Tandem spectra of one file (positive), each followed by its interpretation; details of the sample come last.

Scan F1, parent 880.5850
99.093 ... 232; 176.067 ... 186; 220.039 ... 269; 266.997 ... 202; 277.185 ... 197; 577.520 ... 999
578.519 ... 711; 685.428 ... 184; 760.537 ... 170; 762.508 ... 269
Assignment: Best ion formula, uncertain: C45H87NO13P+. This scan alone may not settle the call. Observed at 8.1 min.
Peak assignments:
- m/z 577.520 C37H69O4+
- m/z 685.428 C33H66O12P+

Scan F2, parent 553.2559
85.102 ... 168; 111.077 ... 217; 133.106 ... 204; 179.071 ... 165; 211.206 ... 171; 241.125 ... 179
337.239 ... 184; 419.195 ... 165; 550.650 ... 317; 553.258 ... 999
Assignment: Low-mass fragments fit 85.102 C6H13+. Observed at 8.6 min.

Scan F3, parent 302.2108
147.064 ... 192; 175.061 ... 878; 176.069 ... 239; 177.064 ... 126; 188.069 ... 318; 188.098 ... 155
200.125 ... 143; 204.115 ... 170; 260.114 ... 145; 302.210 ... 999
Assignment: Ion C19H28NO2+, likely [M+H]+ of C19H27NO2; structure open. Observed at 10.4 min.
Peak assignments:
- m/z 176.069 C10H10NO2+
- m/z 188.069 C11H10NO2+
- m/z 302.210 C19H28NO2+ precursor

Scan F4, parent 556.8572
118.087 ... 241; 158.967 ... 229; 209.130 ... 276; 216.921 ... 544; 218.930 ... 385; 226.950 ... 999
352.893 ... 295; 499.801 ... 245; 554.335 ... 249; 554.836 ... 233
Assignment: Ranked ion formulas (unconfirmed): C10H13BrCl2KN2O13+ (64% of fragment height). If right, neutral C10H13BrCl2N2O13, [M+K]+. If C10H13BrCl2KN2O13+: peaks explained: 499.801 C7H6BrCl2KNO13+, 216.921 C6H4Cl2KO2+, 118.087 C5H12NO2+. Observed at 12.5 min.

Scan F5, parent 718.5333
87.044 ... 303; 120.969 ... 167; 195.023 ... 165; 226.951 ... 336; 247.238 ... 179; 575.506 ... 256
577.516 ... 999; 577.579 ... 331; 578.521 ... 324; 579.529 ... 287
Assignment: Tentatively the lipid PE 34:1 (C39H76NO8P, [M+H]+). Observed at 12.6 min.

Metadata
Species named by the depositors: Homo sapiens
Instrument: maXis
Preparation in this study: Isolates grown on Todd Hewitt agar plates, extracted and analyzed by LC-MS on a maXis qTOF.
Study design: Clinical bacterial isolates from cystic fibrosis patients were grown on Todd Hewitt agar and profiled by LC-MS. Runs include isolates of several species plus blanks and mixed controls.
Sample: medium: Todd Hewitt agar; material: clinical isolate from cystic fibrosis patient
Data set: CF Strains Todd Hewitt Agar
